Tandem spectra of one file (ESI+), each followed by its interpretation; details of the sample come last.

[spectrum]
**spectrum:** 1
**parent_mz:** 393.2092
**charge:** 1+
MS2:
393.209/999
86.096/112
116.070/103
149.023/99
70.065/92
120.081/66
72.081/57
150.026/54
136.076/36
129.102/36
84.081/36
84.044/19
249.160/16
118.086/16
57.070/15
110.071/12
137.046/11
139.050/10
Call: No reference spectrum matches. Formula: undetermined. Fragments with one fitting formula: 139.050 C6H7N2O2+, 137.046 C5H5N4O+, 136.076 C8H10NO+, 120.081 C8H10N+, 118.086 C5H12NO2+, 116.070 C5H10NO2+, 110.071 C5H8N3+, 86.096 C5H12N+, 84.081 C5H10N+, 84.044 C4H6NO+, 72.081 C4H10N+, 70.065 C4H8N+, 57.070 C4H9+. Often a marker: 136.076 (tyrosine immonium), 120.081 (phenylalanine immonium), 86.096 (leucine or isoleucine immonium); isomers are possible. Eluted at 1.8 min.

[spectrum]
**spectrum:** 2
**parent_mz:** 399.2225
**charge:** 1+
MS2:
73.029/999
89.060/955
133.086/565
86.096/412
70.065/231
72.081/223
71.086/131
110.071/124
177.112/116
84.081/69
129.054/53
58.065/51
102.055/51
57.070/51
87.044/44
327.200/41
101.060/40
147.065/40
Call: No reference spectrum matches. Candidate ion formulas, none certain: C18H31N4O6+ (97% of fragment height). Fragments with one fitting formula: 133.086 C6H13O3+, 129.054 C6H9O3+, 110.071 C5H8N3+, 102.055 C4H8NO2+, 89.060 C4H9O2+, 86.096 C5H12N+, 84.081 C5H10N+, 73.029 C3H5O2+, 72.081 C4H10N+, 71.086 C5H11+, 70.065 C4H8N+, 58.065 C3H8N+, 57.070 C4H9+. Often a marker: 133.086 (polyethylene glycol unit), 89.060 (polyethylene glycol unit), 86.096 (leucine or isoleucine immonium); isomers are possible. Eluted at 1.8 min.

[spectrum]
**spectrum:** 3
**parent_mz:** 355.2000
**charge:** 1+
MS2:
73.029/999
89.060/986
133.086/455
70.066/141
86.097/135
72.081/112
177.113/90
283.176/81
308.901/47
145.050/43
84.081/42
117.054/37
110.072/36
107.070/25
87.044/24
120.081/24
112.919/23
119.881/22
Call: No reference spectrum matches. Formula: undetermined. Fragments with one fitting formula: 133.086 C6H13O3+, 89.060 C4H9O2+, 86.097 C5H12N+, 73.029 C3H5O2+, 72.081 C4H10N+, 70.066 C4H8N+. Often a marker: 133.086 (polyethylene glycol unit), 89.060 (polyethylene glycol unit); isomers are possible. Eluted at 1.8 min.

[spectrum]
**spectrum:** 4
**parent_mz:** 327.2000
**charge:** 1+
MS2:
89.060/999 <C4H9O2+>
133.086/551 <C6H13O3+>
73.029/147 <C3H5O2+>
177.112/128 <C8H17O4+>
283.175/112 <C12H27O7+>
87.044/89 <C4H7O2+>
327.200/57 <C14H31O8+ precursor>
70.065/55
86.097/45
72.081/43
107.070/20
239.150/20
90.063/19
110.071/18
84.081/15
195.124/15
120.081/13
131.071/11
Call: Likely heptaethylene glycol, OCCOCCOCCOCCOCCOCCOCCO (C14H30O8, [M+H]+). Class: Organooxygen compounds. Estimated probability 0.73. Eluted at 1.8 min.
Structure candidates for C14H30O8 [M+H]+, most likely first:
- heptaethylene glycol, OCCOCCOCCOCCOCCOCCOCCO (73%)
- not listed (27%)

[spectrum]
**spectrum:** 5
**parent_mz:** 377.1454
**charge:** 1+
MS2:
377.143/999 <C17H21N4O6+ precursor>
243.087/845
86.096/307 <C5H12N+>
70.065/183 <C4H8N+>
120.081/176 <C8H10N+>
72.081/173 <C4H10N+>
116.071/125 <C5H10NO2+>
57.034/67 <C3H5O+>
234.123/67 <C12H16N3O2+>
84.081/61 <C5H10N+>
84.045/55 <C4H6NO+>
69.034/53 <C4H5O+>
110.071/51 <C5H8N3+>
81.034/50 <C5H5O+>
130.065/49 <C9H8N+>
99.044/49 <C5H7O2+>
244.091/47
71.049/42 <C4H7O+>
Call: Tentatively Riboflavin, Cc1cc2nc3c(=O)[nH]c(=O)nc-3n(CC(O)C(O)C(O)CO)c2cc1C (C17H20N4O6, [M+H]+). Class: Pteridines and derivatives. Estimated probability 0.69. Eluted at 1.8 min.
Structure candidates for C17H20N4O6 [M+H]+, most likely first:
- Riboflavin, Cc1cc2nc3c(=O)[nH]c(=O)nc-3n(CC(O)C(O)C(O)CO)c2cc1C (69%)
- Cc1cc2nc(-c3nnco3)c(=O)n(CC(O)C(O)C(O)CO)c2cc1C (8%)
- Cc1cccc2c1nc1c(=O)n(C)c(=O)nc-1n2CC(O)C(O)C(O)CO (7%)
- Cc1cc2nc3[nH]c(=O)n(CC(O)C(O)C(O)CO)c(=O)c3nc2cc1C (6%)
- not listed (10%)

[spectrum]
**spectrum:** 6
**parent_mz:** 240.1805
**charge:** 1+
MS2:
89.060/999 <C4H9O2+>
133.086/413
195.123/393 <C8H19O5+>
73.029/292 <C3H5O2+>
90.063/74
177.112/55 <C8H17O4+>
134.089/51
151.096/44 <C6H15O4+>
107.070/38
217.961/17
86.096/16
223.117/15
87.044/14
84.960/13
217.037/12
58.065/11
221.010/10
Call: Tentatively 3,6,9,12-Tetraoxatetradecan-1-ol, CCOCCOCCOCCOCCO (C10H22O5, [M+NH4]+). Class: Organooxygen compounds. Estimated probability 0.54. Eluted at 1.8 min.
Structure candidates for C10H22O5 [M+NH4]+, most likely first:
- 3,6,9,12-Tetraoxatetradecan-1-ol, CCOCCOCCOCCOCCO (54%)
- not listed (46%)

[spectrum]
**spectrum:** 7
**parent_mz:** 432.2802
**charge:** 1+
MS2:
89.060/999 <C4H9O2+>
133.086/597 <C6H13O3+>
177.112/160 <C8H17O4+>
415.254/124 <C18H39O10+>
86.097/93
87.044/51 <C4H7O2+>
70.066/26
107.070/23
131.070/21
221.139/19
102.055/17
72.081/17
90.063/16
327.202/16
171.113/15
416.259/14
243.133/14
134.089/13
Call: Likely Nonaethylene glycol, OCCOCCOCCOCCOCCOCCOCCOCCOCCO (C18H38O10, [M+NH4]+). Class: Organooxygen compounds. Estimated probability 0.87. Eluted at 1.9 min.
Structure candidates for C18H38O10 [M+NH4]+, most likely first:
- Nonaethylene glycol, OCCOCCOCCOCCOCCOCCOCCOCCOCCO (87%)
- not listed (13%)

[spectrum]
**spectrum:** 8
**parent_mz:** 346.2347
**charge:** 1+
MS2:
187.144/999 <C9H19N2O2+>
86.096/328 <C5H12N+>
215.138/174 <C10H19N2O3+>
101.071/114 <C4H9N2O+>
74.060/93 <C3H8NO+>
70.066/78 <C4H8N+>
143.118/67 <C7H15N2O+>
142.123/65 <C8H16NO+>
72.081/33
120.081/32
89.060/30
132.102/29
102.055/27
328.208/26
93.070/24
188.147/24
84.081/24
84.044/23
Call: [M+H]+ of C16H31N3O5; a weak lead is Thr-Leu-Ile, CCC(C)C(NC(=O)C(CC(C)C)NC(=O)C(N)C(C)O)C(=O)O or something close to it. Class: Polypeptides. Estimated probability 0.52. Eluted at 1.9 min.
Structure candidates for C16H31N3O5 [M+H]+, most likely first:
- Thr-Ile-Ile, CCC(C)C(NC(=O)C(NC(=O)C(N)C(C)O)C(C)CC)C(=O)O (13%)
- Thr-Ile-Leu, CCC(C)C(NC(=O)C(N)C(C)O)C(=O)NC(CC(C)C)C(=O)O (7%)
- Thr-Leu-Ile, CCC(C)C(NC(=O)C(CC(C)C)NC(=O)C(N)C(C)O)C(=O)O (5%)
- not listed (75%)

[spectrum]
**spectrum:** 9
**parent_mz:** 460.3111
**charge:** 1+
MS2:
89.060/999 <C4H9O2+>
133.086/838 <C6H13O3+>
86.096/311
415.254/276 <C18H39O10+>
177.112/258 <C8H17O4+>
70.065/161
73.029/147 <C3H5O2+>
173.129/80
72.081/76
87.044/74 <C4H7O2+>
460.311/68 <C20H46NO10+ precursor>
187.144/60
84.081/39
201.123/37
129.102/35
103.039/30
120.081/28
132.102/24
Call: Best ion formula, uncertain: C20H46NO10+. Class: Organooxygen compounds. This scan alone may not settle the call. Estimated probability 0.75. Eluted at 1.9 min.

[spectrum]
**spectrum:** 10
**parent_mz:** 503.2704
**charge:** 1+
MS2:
86.096/999 <C5H12N+>
243.134/767 <C11H19N2O4+>
215.139/363 <C10H19N2O3+>
72.081/241 <C4H10N+>
197.129/219 <C10H17N2O2+>
89.060/210 <C4H9O2+>
70.065/175 <C4H8N+>
132.102/172 <C6H14NO2+>
84.045/127 <C4H6NO+>
133.086/117 <C6H13O3+>
261.145/107 <C11H21N2O5+>
102.055/99 <C4H8NO2+>
84.081/60 <C5H10N+>
129.102/46 <C6H13N2O+>
372.177/46 <C16H26N3O7+>
73.029/35
87.100/35
69.070/35
Call: [M+H]+ of C22H38N4O9; a weak lead is CC(C)CC(N)C(=O)NC(CCC(=O)O)C(=O)NC(CCC(=O)O)C(=O)NC(CC(C)C)C(=O)O or something close to it. Class: Polypeptides. Estimated probability 0.52. Eluted at 1.9 min.
Structure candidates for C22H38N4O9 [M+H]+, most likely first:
- CC(C)CC(N)C(=O)NC(CCC(=O)O)C(=O)NC(CCC(=O)O)C(=O)NC(CC(C)C)C(=O)O (34%)
- not listed (66%)

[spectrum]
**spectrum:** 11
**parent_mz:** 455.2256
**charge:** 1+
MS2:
455.225/999 <C22H32N4NaO5+ precursor>
86.097/180 <C5H12N+>
70.065/174 <C4H8N+>
72.081/100 <C4H10N+>
84.081/93 <C5H10N+>
129.102/45 <C6H13N2O+>
110.071/41 <C5H8N3+>
58.066/37 <C3H8N+>
187.108/30 <C8H15N2O3+>
437.216/30 <C22H30N4NaO4+>
215.139/30 <C10H19N2O3+>
81.034/30 <C5H5O+>
116.070/28 <C5H10NO2+>
105.070/28 <C8H9+>
183.114/27
164.069/26
368.704/26
71.066/25
Call: Best ion formula, uncertain: C22H32N4NaO5+. This ion alone may not settle the call. Estimated probability 0.68. Eluted at 1.9 min.

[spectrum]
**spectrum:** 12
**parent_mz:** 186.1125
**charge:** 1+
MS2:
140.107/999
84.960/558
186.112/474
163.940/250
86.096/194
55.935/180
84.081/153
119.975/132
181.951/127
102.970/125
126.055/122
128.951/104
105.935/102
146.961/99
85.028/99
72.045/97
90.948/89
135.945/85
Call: Composition C9H16NO3+; not identified further. This scan alone may not settle the call. Eluted at 1.9 min.

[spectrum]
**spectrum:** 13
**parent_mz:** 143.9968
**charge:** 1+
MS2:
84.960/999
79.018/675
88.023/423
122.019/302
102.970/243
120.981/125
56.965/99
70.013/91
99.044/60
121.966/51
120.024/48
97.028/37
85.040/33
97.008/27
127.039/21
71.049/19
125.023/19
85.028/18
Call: Reads as inorganic or metal-containing ion. This scan alone may not settle the call. Estimated probability 0.78. Eluted at 1.9 min.

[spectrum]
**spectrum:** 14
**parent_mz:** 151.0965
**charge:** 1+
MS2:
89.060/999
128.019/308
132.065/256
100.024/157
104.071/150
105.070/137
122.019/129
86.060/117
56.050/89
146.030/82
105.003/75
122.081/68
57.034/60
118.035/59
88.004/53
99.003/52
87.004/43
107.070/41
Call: Ion C6H15O4+, likely [M+H]+ of C6H14O4; structure open. Much of the strong signal is not assigned to this ion. Eluted at 1.9 min.

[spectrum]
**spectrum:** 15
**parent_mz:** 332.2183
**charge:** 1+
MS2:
173.128/999 <C8H17N2O2+>
86.096/368 <C5H12N+>
201.123/194 <C9H17N2O3+>
87.055/56 <C3H7N2O+>
60.045/56 <C2H6NO+>
128.107/52 <C7H14NO+>
190.122/51
132.102/45 <C6H14NO2+>
174.131/41
149.060/27
70.065/26
84.081/22
72.081/13
105.066/13
116.071/11
219.135/10
118.086/10
Call: [M+H]+ of C15H29N3O5; a weak lead is Ser-Ile-Leu, CCC(C)C(NC(=O)C(N)CO)C(=O)NC(CC(C)C)C(=O)O or something close to it. Class: Carboxylic acids and derivatives. Estimated probability 0.51. Eluted at 1.9 min.
Structure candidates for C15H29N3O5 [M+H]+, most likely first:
- Ser-Ile-Ile, CCC(C)C(NC(=O)C(NC(=O)C(N)CO)C(C)CC)C(=O)O (16%)
- Ser-Ile-Leu, CCC(C)C(NC(=O)C(N)CO)C(=O)NC(CC(C)C)C(=O)O (10%)
- Ser-Leu-Leu, CC(C)CC(NC(=O)C(CC(C)C)NC(=O)C(N)CO)C(=O)O (4%)
- Ser-Leu-Ile, CCC(C)C(NC(=O)C(CC(C)C)NC(=O)C(N)CO)C(=O)O (4%)
- not listed (66%)

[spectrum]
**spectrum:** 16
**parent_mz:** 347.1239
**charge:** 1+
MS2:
347.124/999 <C17H19N2O6+ precursor>
287.102/295 <C15H15N2O4+>
301.117/289 <C16H17N2O4+>
241.097/273 <C14H13N2O2+>
86.096/233 <C5H12N+>
187.144/174
138.055/163 <C7H8NO2+>
226.087/158 <C14H12NO2+>
182.081/147 <C9H12NO3+>
166.050/125 <C8H8NO3+>
268.097/123 <C16H14NO3+>
273.124/109 <C15H17N2O3+>
269.093/104 <C15H13N2O3+>
164.070/101 <C9H10NO2+>
286.106/98
319.129/86 <C16H19N2O5+>
311.101/80
240.102/73 <C15H14NO2+>
Call: Ion C17H19N2O6+, likely [M+H]+ of C17H18N2O6; structure open. Estimated probability 0.75. Eluted at 1.9 min.

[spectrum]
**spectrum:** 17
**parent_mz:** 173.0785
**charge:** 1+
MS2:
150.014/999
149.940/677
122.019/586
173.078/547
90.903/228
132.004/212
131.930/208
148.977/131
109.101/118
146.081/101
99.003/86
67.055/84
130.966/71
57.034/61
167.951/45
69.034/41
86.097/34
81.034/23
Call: Best ion formula, uncertain: C6H14NaO4+. This scan alone may not settle the call. Much of the strong signal is not assigned to this ion. Eluted at 1.9 min.

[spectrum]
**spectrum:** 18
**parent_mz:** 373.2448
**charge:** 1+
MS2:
86.096/999 <C5H12N+>
242.150/295 <C11H20N3O3+>
243.133/158 <C11H19N2O4+>
197.128/148 <C10H17N2O2+>
132.102/139 <C6H14NO2+>
131.118/126 <C6H15N2O+>
89.060/114
215.139/106 <C10H19N2O3+>
225.124/85 <C11H17N2O3+>
133.086/76
73.028/64 <C3H5O2+>
84.045/46 <C4H6NO+>
196.145/44 <C10H18N3O+>
260.160/34
208.097/31
157.134/31
69.070/28
72.081/28
Call: [M+H]+ of C17H32N4O5; a weak lead is Gln-Leu-Ile, CCC(C)C(NC(=O)C(CC(C)C)NC(=O)C(N)CCC(N)=O)C(=O)O or something close to it. Class: Carboxylic acids and derivatives. Estimated probability 0.51. Eluted at 2.0 min.

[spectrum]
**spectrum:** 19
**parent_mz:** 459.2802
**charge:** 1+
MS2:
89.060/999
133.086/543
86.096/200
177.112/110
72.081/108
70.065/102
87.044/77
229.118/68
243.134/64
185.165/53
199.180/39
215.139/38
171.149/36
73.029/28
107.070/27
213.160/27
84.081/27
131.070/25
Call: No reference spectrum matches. Candidate ion formulas, none certain: C21H39N4O7+ (100% of fragment height). Fragments with one fitting formula: 133.086 C6H13O3+, 89.060 C4H9O2+, 87.044 C4H7O2+, 86.096 C5H12N+, 72.081 C4H10N+, 70.065 C4H8N+. Often a marker: 133.086 (polyethylene glycol unit), 89.060 (polyethylene glycol unit), 86.096 (leucine or isoleucine immonium); isomers are possible. Eluted at 2.0 min.

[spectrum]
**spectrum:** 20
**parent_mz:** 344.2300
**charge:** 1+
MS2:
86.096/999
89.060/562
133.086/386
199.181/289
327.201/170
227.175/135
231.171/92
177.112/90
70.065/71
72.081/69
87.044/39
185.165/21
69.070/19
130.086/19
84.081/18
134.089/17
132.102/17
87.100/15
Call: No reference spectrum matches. Formula: undetermined. Fragments with one fitting formula: 133.086 C6H13O3+, 89.060 C4H9O2+, 86.096 C5H12N+, 72.081 C4H10N+, 70.065 C4H8N+. Often a marker: 133.086 (polyethylene glycol unit), 89.060 (polyethylene glycol unit), 86.096 (leucine or isoleucine immonium); isomers are possible. Eluted at 2.0 min.

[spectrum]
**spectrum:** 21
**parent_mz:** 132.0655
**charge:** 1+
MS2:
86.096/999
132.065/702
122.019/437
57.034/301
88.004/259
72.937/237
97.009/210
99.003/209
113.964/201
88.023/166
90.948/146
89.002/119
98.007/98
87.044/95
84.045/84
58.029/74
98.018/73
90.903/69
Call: Composition C5H10NO3+; not identified further. Possibly formed in the source. Much of the strong signal is not assigned to this ion. Eluted at 2.0 min.

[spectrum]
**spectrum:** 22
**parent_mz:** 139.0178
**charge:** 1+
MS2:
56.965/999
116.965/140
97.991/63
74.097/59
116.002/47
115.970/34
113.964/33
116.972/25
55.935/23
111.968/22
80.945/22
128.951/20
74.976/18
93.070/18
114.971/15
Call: Reads as inorganic or metal-containing ion. Estimated probability 0.80. Eluted at 2.0 min.

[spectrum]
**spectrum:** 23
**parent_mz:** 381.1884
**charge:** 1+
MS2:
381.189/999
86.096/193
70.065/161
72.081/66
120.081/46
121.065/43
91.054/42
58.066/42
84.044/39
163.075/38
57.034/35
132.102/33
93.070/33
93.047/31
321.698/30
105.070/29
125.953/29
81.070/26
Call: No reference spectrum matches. Formula: undetermined. Fragments with one fitting formula: 132.102 C6H14NO2+, 121.065 C8H9O+, 120.081 C8H10N+, 105.070 C8H9+, 93.070 C7H9+, 91.054 C7H7+, 86.096 C5H12N+, 84.044 C4H6NO+, 81.070 C6H9+, 72.081 C4H10N+, 70.065 C4H8N+, 58.066 C3H8N+, 57.034 C3H5O+. Often a marker: 120.081 (phenylalanine immonium), 91.054 (benzyl or tropylium), 86.096 (leucine or isoleucine immonium); isomers are possible. Eluted at 2.0 min.

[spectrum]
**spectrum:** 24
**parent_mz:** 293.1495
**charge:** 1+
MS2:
293.149/999 <C15H21N2O4+ precursor>
139.050/822 <C6H7N2O2+>
86.096/138 <C5H12N+>
70.065/136 <C4H8N+>
121.040/77 <C6H5N2O+>
67.055/71 <C5H7+>
84.960/68
202.107/66 <C9H16NO4+>
73.029/56 <C3H5O2+>
137.046/48
69.070/48 <C5H9+>
123.117/46 <C9H15+>
84.081/45 <C5H10N+>
246.853/43
81.070/42 <C6H9+>
225.042/39
244.169/39
114.091/39 <C6H12NO+>
Call: Ion C15H21N2O4+, likely [M+H]+ of C15H20N2O4; structure open. This scan alone may not settle the call. Estimated probability 0.82. Eluted at 2.0 min.
Structure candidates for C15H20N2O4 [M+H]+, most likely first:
- 2-acetamido-6-benzamidohexanoic acid, CC(=O)NC(CCCCNC(=O)c1ccccc1)C(=O)O (20%)
- 6-acetamido-2-benzamidohexanoic acid, CC(=O)NCCCCC(NC(=O)c1ccccc1)C(=O)O (in silico) (10%)
- not listed (70%)

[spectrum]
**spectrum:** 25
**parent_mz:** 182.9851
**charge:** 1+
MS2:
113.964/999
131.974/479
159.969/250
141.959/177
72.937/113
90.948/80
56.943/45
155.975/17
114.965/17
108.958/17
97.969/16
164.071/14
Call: Reads as inorganic or metal-containing ion. Estimated probability 0.80. Eluted at 2.0 min.

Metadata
Source given for the study: environmental samples
MS platform: Q Exactive
Preparation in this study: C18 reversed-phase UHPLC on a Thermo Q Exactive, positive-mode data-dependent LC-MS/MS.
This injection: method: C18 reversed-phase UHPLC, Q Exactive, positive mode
Dataset: EMP 500 Metabolomics
